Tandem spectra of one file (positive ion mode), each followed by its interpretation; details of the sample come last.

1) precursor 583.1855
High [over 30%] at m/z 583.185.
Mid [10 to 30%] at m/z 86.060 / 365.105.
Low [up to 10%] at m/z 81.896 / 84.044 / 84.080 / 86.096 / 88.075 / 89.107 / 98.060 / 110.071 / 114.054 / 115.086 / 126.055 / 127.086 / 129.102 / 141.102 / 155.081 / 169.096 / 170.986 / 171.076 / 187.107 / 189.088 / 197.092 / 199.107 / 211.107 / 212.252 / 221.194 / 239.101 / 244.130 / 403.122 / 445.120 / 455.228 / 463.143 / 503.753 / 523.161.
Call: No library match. Formula: undetermined. Mass differences fit C6H12O6 to 403.122. Fragments with one fitting formula: 171.076 C7H11N2O3+, 141.102 C7H13N2O+, 129.102 C6H13N2O+, 127.086 C6H11N2O+, 126.055 C6H8NO2+, 115.086 C5H11N2O+, 114.054 C5H8NO2+, 110.071 C5H8N3+, 98.060 C5H8NO+, 89.107 C4H13N2+, 88.075 C4H10NO+, 86.096 C5H12N+, 86.060 C4H8NO+, 84.080 C5H10N+, 84.044 C4H6NO+. It comes off at 1.8 min.

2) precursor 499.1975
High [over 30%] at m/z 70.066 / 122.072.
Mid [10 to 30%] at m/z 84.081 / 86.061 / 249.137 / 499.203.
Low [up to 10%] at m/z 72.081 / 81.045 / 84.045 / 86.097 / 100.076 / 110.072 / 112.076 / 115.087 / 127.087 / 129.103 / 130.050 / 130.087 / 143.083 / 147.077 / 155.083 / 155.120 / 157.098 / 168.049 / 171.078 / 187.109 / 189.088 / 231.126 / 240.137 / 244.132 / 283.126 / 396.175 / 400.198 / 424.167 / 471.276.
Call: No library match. Formula: undetermined. Fragments with one fitting formula: 72.081 C4H10N+, 70.066 C4H8N+. It comes off at 1.9 min.

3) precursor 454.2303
High [over 30%] at m/z 70.065 [C4H8N+] / 187.108 [C8H15N2O3+].
Mid [10 to 30%] at m/z 183.113 [C9H15N2O2+] / 211.108 [C10H15N2O3+].
Low [up to 10%] at m/z 72.081 [C4H10N+] / 82.065 / 84.081 [C5H10N+] / 86.060 [C4H8NO+] / 98.060 / 102.054 / 110.071 [C5H8N3+] / 115.087 / 116.070 [C5H10NO2+] / 120.081 [C8H10N+] / 122.071 / 127.086 [C6H11N2O+] / 129.102 / 139.086 [C7H11N2O+] / 143.081 / 155.082 / 155.118 [C8H15N2O+] / 167.081 [C8H11N2O2+] / 171.076 / 193.097 [C10H13N2O2+] / 199.108 / 206.093 [C10H12N3O2+] / 222.124 / 224.104 / 244.130 / 250.119 [C12H16N3O3+] / 256.131 / 268.130 [C12H18N3O4+] / 357.180 / 392.196 / 454.232 [C20H32N5O7+ (precursor)].
Call: C20H32N5O7+; most likely C20H31N5O7 as [M+H]+. No structure assigned. Confidence 0.90. It comes off at 1.7 min.

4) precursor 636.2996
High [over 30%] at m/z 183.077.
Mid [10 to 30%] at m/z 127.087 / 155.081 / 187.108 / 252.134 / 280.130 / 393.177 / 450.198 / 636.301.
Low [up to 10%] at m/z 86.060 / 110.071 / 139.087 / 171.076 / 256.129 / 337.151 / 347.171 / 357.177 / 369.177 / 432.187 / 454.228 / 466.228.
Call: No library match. Candidate ion formulas, none certain: C28H42N7O10+ 0.10. Fragments with one fitting formula: 155.081 C7H11N2O2+, 139.087 C7H11N2O+, 127.087 C6H11N2O+. It comes off at 1.9 min.

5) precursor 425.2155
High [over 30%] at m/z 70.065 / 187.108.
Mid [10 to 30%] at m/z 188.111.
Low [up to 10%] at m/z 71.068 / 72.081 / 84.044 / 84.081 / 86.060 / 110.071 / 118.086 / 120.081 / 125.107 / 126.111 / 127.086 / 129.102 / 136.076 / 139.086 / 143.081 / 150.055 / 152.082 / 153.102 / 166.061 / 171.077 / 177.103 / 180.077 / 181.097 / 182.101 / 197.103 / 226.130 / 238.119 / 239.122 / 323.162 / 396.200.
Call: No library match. Candidate ion formulas, none certain: C18H29N6O6+ 0.09. Fragments with one fitting formula: 125.107 C7H13N2+, 120.081 C8H10N+, 118.086 C5H12NO2+, 110.071 C5H8N3+, 86.060 C4H8NO+, 84.081 C5H10N+, 72.081 C4H10N+, 70.065 C4H8N+. It comes off at 1.7 min.

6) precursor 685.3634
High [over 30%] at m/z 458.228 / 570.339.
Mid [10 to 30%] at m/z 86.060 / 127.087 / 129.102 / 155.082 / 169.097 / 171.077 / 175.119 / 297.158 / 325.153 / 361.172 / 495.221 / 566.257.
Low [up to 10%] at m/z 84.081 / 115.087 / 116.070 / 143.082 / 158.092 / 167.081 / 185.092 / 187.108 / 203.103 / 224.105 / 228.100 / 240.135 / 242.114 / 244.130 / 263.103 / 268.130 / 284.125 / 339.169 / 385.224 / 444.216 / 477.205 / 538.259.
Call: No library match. Formula: undetermined. Fragments with one fitting formula: 171.077 C7H11N2O3+, 169.097 C8H13N2O2+, 167.081 C8H11N2O2+, 158.092 C6H12N3O2+, 155.082 C7H11N2O2+, 129.102 C6H13N2O+, 127.087 C6H11N2O+, 116.070 C5H10NO2+, 115.087 C5H11N2O+, 86.060 C4H8NO+, 84.081 C5H10N+. It comes off at 1.7 min.

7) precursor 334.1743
High [over 30%] at m/z 70.065 [C4H8N+] / 138.053 [C5H9NNaO2+] / 237.121 [C10H18N2NaO3+ (C5H7NO lost)].
Mid [10 to 30%] at m/z 72.081 [C4H10N+] / 158.093 [C6H12N3O2+] / 334.173 [C15H25N3NaO4+ (precursor)].
Low [up to 10%] at m/z 60.044 [C2H6NO+] / 60.056 / 61.011 / 68.049 / 84.044 / 84.081 [C5H10N+] / 86.060 [C4H8NO+] / 86.096 [C5H12N+] / 89.107 [C4H13N2+] / 98.060 / 104.053 / 110.071 [C5H8N3+] / 112.087 [C5H10N3+] / 113.071 [C5H9N2O+] / 114.055 / 114.103 / 115.087 [C5H11N2O+] / 116.071 [C5H10NO2+] / 120.081 / 122.071 [C6H8N3+] / 123.079 / 127.087 / 129.102 [C6H13N2O+] / 131.082 / 140.068 [C5H11NNaO2+] / 175.119 / 187.108 [C8H15N2O3+] / 200.103 / 219.111 [C10H16N2NaO2+] / 235.106 [C10H16N2NaO3+ (C5H9NO lost)].
Call: Tentatively Val-pro-pro, CC(C)C(N)C(=O)N1CCCC1C(=O)N1CCCC1C(=O)O or a related isomer (C15H25N3O4, [M+Na]+). Confidence 0.60. It comes off at 1.7 min.
Structure candidates for C15H25N3O4 [M+Na]+, most likely first: Val-pro-pro, CC(C)C(N)C(=O)N1CCCC1C(=O)N1CCCC1C(=O)O (60%); not listed (40%)

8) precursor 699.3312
High [over 30%] at m/z 244.129 [C10H18N3O4+] / 414.199 [C17H28N5O7+].
Mid [10 to 30%] at m/z 171.077 [C7H11N2O3+] / 301.151 / 339.166 [C15H23N4O5+] / 699.329 [C29H47N8O12+ (precursor)].
Low [up to 10%] at m/z 84.044 / 86.060 [C4H8NO+] / 102.055 / 127.087 [C6H11N2O+] / 129.102 / 141.102 [C7H13N2O+] / 143.081 / 155.082 [C7H11N2O2+] / 157.097 / 167.081 / 169.097 [C8H13N2O2+] / 226.119 [C10H16N3O3+] / 243.098 / 268.129 [C12H18N3O4+] / 300.119 / 311.172 / 396.188 / 438.201 / 456.208 / 543.244.
Call: Best ion formula, uncertain: C29H47N8O12+. Another ion of the same compound would help confirm this. Confidence 0.63. It comes off at 1.8 min.

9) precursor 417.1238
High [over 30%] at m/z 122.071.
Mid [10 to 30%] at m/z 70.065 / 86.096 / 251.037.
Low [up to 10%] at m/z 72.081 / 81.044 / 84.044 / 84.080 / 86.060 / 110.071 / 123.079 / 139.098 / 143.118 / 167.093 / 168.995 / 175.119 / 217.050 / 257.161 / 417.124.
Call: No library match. Candidate ion formulas, none certain: C19H21N4O5S+ 0.56. The first would be C19H20N4O5S as [M+H]+. Under C19H21N4O5S+: fragment formulas: 251.037 C12H11O4S+, 217.050 C12H9O4+, 143.118 C7H15N2O+, 139.098 C6H11N4+, 122.071 C6H8N3+, 86.096 C5H12N+, 81.044 C4H5N2+, 72.081 C4H10N+, 70.065 C4H8N+. It comes off at 1.8 min.

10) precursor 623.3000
High [over 30%] at m/z 84.081 [C5H10N+] / 86.061 [C4H8NO+] / 88.076 [C4H10NO+] / 89.108 [C4H13N2+] / 105.103 [C4H13N2O+] / 113.072 [C5H9N2O+] / 127.087 [C6H11N2O+] / 131.082 [C5H11N2O2+] / 159.077 / 159.093 / 171.078 / 187.109 / 247.179 [C13H21N5+•] / 291.185 / 335.215 [C11H27N8O4+] / 357.180 / 454.234 / 466.239 [C19H36N3O10+].
Mid [10 to 30%] at m/z 110.072 [C5H8N3+] / 114.056 [C5H8NO2+] / 116.071 [C5H10NO2+] / 126.056 [C6H8NO2+] / 129.103 [C6H13N2O+] / 143.083 / 155.082 [C7H11N2O2+] / 191.068 [C7H7N6O+] / 244.131 [C11H14N7+] / 246.162 [C16H22O2+•] / 248.181 / 268.133 [C17H18NO2+] / 272.091 [C13H12N4O3+•] / 310.162 [C12H20N7O3+] / 334.211 / 378.218 / 438.208 [C17H32N3O10+] / 465.235.
Call: C23H43N8O12+; most likely C23H42N8O12 as [M+H]+. No structure assigned. A better scan would help confirm this. Confidence 0.88. It comes off at 1.9 min.
Structure candidates for C23H42N8O12 [M+H]+, most likely first: Malleobactin X, NCCCCNC(=O)C(CCCN(O)C=O)NC(=O)C(CO)NC(=O)C(NC(=O)C(N)CCCN(O)C=O)C(O)C(=O)O (15%); Malleobactin B, NCCCCNC(=O)C(CCCN(O)C=O)NC(=O)C(CO)NC(=O)C(NC(=O)C(CCCNO)NC=O)C(O)C(=O)O (12%); not listed (73%)

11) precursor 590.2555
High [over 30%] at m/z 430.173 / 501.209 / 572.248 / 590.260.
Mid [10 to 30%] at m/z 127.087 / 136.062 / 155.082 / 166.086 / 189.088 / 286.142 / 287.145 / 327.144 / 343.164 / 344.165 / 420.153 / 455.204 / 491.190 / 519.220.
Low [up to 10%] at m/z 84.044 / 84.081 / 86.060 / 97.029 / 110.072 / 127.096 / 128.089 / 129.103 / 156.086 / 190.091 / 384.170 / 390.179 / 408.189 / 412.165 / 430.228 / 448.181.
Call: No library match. Formula: undetermined. Fragments with one fitting formula: 166.086 C9H12NO2+, 155.082 C7H11N2O2+, 136.062 C5H6N5+, 129.103 C6H13N2O+, 127.087 C6H11N2O+, 110.072 C5H8N3+, 97.029 C5H5O2+, 86.060 C4H8NO+, 84.081 C5H10N+, 84.044 C4H6NO+. It comes off at 1.7 min.

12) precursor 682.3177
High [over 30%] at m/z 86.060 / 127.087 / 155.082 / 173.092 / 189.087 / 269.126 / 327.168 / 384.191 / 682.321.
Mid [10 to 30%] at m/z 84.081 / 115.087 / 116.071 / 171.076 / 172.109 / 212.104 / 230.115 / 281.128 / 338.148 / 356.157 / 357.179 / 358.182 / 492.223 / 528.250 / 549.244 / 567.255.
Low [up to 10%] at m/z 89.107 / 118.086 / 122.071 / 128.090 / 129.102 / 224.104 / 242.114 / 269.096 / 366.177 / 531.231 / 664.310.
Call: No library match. Formula: undetermined. Fragments with one fitting formula: 173.092 C7H13N2O3+, 171.076 C7H11N2O3+, 155.082 C7H11N2O2+, 129.102 C6H13N2O+, 127.087 C6H11N2O+, 122.071 C6H8N3+, 118.086 C5H12NO2+, 116.071 C5H10NO2+, 115.087 C5H11N2O+, 89.107 C4H13N2+, 86.060 C4H8NO+, 84.081 C5H10N+. It comes off at 1.9 min.

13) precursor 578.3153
High [over 30%] at m/z 84.081 [C5H10N+] / 86.060 [C4H8NO+] / 86.096 [C5H12N+] / 89.107 [C4H13N2+] / 129.102 [C6H13N2O+] / 131.082 [C5H11N2O2+] / 159.077 [C6H11N2O3+] / 201.077 / 202.192 [C10H24N3O+] / 272.090 [C11H10N7O2+] / 289.225 / 420.248 / 578.317 [C23H44N7O10+ (precursor)].
Mid [10 to 30%] at m/z 84.045 [C4H6NO+] / 85.028 [C4H5O2+] / 97.029 [C5H5O2+] / 114.055 [C5H8NO2+] / 115.087 [C5H11N2O+] / 127.087 [C6H11N2O+] / 141.055 [C7H9O3+] / 143.082 [C6H11N2O2+] / 169.050 / 171.077 [C7H11N2O3+] / 173.129 [C8H17N2O2+] / 185.166 [C10H21N2O+] / 187.072 / 191.067 / 197.104 [C8H13N4O2+] / 219.062 / 258.110 [C11H12N7O+] / 259.112 / 358.181 / 359.122 [C15H21NO9+•] / 377.135 / 430.233 [C21H30N6O4+•].
Low [up to 10%] at m/z 413.211.
Call: Best ion formula, uncertain: C23H44N7O10+. Confidence 0.56. It comes off at 1.9 min.

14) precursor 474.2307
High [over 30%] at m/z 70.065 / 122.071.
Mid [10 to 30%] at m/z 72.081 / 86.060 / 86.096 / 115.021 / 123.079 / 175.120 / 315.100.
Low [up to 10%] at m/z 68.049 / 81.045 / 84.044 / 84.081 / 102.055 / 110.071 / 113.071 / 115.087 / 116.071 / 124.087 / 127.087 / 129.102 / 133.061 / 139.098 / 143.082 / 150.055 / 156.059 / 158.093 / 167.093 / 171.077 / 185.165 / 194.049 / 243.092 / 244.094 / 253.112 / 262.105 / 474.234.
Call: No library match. Formula: undetermined. Fragments with one fitting formula: 171.077 C7H11N2O3+, 139.098 C6H11N4+, 129.102 C6H13N2O+, 124.087 C6H10N3+, 122.071 C6H8N3+, 110.071 C5H8N3+, 86.096 C5H12N+, 86.060 C4H8NO+, 84.081 C5H10N+, 84.044 C4H6NO+, 72.081 C4H10N+, 70.065 C4H8N+. It comes off at 1.8 min.

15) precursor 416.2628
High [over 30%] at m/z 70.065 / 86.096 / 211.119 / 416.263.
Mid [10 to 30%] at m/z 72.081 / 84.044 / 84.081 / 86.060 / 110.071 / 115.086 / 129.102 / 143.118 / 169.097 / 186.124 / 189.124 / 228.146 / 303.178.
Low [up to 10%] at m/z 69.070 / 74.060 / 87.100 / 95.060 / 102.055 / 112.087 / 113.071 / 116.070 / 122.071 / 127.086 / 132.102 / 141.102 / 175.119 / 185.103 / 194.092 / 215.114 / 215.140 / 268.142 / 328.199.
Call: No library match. Formula: undetermined. Fragments with one fitting formula: 169.097 C8H13N2O2+, 143.118 C7H15N2O+, 141.102 C7H13N2O+, 129.102 C6H13N2O+, 122.071 C6H8N3+, 116.070 C5H10NO2+, 115.086 C5H11N2O+, 113.071 C5H9N2O+, 112.087 C5H10N3+, 110.071 C5H8N3+, 95.060 C5H7N2+, 86.096 C5H12N+, 86.060 C4H8NO+, 84.081 C5H10N+, 84.044 C4H6NO+, 74.060 C3H8NO+, 72.081 C4H10N+, 70.065 C4H8N+, 69.070 C5H9+. It comes off at 1.9 min.

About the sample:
Sample origin: Burkholderia
Acquired on: Orbitrap ID-X
Preparation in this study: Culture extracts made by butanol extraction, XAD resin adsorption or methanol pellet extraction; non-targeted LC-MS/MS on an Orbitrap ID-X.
Sample metadata: medium: M9; method: Orbitrap ID-X LC-MS/MS; extract: XAD resin
Dataset: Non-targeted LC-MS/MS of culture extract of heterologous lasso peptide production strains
